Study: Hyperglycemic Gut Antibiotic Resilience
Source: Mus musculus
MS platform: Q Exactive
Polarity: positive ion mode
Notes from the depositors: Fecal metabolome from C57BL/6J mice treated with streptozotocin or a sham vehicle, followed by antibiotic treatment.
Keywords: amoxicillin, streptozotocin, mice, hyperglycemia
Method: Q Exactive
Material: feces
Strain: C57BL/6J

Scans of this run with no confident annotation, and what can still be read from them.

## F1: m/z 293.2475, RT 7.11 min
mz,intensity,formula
81.070,100,C6H9+
95.085,90,C7H11+
67.054,88,C5H7+
109.101,41,C8H13+
293.247,19,C19H33O2+ precursor
123.117,17,C9H15+
93.070,16,C7H9+
79.054,15,C6H7+
261.221,15,C18H29O+
55.054,15,C4H7+
121.101,15,C9H13+
69.070,14,C5H9+
243.210,13,C18H27+
137.132,13,C10H17+
107.086,12,C8H11+
83.085,12,C6H11+
161.132,10,C12H17+
135.117,10,C10H15+
Assignment: A weak lead: FA 18:3 methyl ester, C19H32O2, [M+H]+. Confidence 0.59.

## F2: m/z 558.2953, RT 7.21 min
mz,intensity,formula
104.107,100,C5H14NO+
499.222,31,C23H41KO7P+
86.096,26,C5H12N+
558.295,16,C26H50KNO7P+ precursor
71.073,4,
60.081,3,
123.044,2,
Assignment: A weak lead: LPC 18:2, C26H50NO7P, [M+K]+. Confidence 0.58.

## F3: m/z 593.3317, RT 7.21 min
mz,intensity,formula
301.154,100,C17H21N2O3+
180.102,51,C10H14NO2+
273.159,12,C16H21N2O2+
593.329,8,C33H45N4O6+ precursor
467.238,6,
305.186,4,C17H25N2O3+
242.141,4,
299.139,4,C17H19N2O3+
302.158,4,
468.245,3,
466.235,3,
259.144,3,
138.091,3,
241.133,3,
120.081,3,
167.094,3,
227.119,3,
300.143,3,
Assignment: Likely formula C33H44N4O6 ([M+H]+, ion C33H45N4O6+). Confidence 0.86.
Ranked candidates for C33H44N4O6 [M+H]+: Urobilinogen, CCC1=C(C)C(Cc2[nH]c(Cc3[nH]c(CC4NC(=O)C(C)=C4CC)c(C)c3CCC(=O)O)c(CCC(=O)O)c2C)NC1=O 0.30; other 0.70

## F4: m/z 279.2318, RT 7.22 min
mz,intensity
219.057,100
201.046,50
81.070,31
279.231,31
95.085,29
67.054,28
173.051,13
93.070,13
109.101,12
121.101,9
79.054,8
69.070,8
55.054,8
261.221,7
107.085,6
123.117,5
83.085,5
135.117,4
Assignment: Ion formula C18H31O2+; adduct and structure open.

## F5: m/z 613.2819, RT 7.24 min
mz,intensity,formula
462.267,100,
126.022,67,C2H8NO3S+
480.277,52,
498.287,42,
337.252,31,
209.132,21,
319.242,19,
516.298,18,C26H46NO7S+
227.143,15,C16H19O+
199.148,14,C15H19+
159.117,13,C12H15+
208.064,13,C7H14NO4S+
185.133,11,C14H17+
213.164,11,C16H21+
95.086,10,C7H11+
105.070,10,C8H9+
145.101,10,C11H13+
157.101,10,C12H13+
Assignment: Ion formula C26H49N2O10S2+; adduct and structure open. Confidence 0.97.

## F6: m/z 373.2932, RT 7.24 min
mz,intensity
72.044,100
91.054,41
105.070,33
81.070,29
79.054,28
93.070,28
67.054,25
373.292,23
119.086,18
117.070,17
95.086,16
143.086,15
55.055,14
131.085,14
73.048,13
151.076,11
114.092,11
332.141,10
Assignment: Tentative composition C24H38NO2+. The selected precursor is its M+1 isotope peak. Confidence 0.77.

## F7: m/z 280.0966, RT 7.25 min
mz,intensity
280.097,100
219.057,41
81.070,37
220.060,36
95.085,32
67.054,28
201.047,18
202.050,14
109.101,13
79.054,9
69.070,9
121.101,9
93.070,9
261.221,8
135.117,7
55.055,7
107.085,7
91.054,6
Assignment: Precursor loses C6H6 to 202.050. By mass alone: 109.101 C8H13+, 95.085 C7H11+, 93.070 C7H9+, 91.054 C7H7+, 81.070 C6H9+, 79.054 C6H7+, 69.070 C5H9+, 67.054 C5H7+, 55.055 C4H7+. Possible markers: 91.054 (benzyl or tropylium).

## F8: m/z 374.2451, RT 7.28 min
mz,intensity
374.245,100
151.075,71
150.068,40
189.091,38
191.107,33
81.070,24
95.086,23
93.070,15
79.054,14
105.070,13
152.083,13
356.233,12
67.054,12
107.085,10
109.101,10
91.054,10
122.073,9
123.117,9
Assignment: Precursor loses H2O to 356.233. Formula candidates: C19H37NO4P+ (score 0.52, explains 100%); C21H32N3O3+ (score 0.14, explains 100%). The first would be C19H36NO4P as [M+H]+. Under C19H37NO4P+: peaks explained: 356.233 C19H35NO3P+, 123.117 C9H15+, 109.101 C8H13+, 107.085 C8H11+, 105.070 C8H9+, 95.086 C7H11+, 93.070 C7H9+, 91.054 C7H7+, 81.070 C6H9+, 79.054 C6H7+, 67.054 C5H7+.
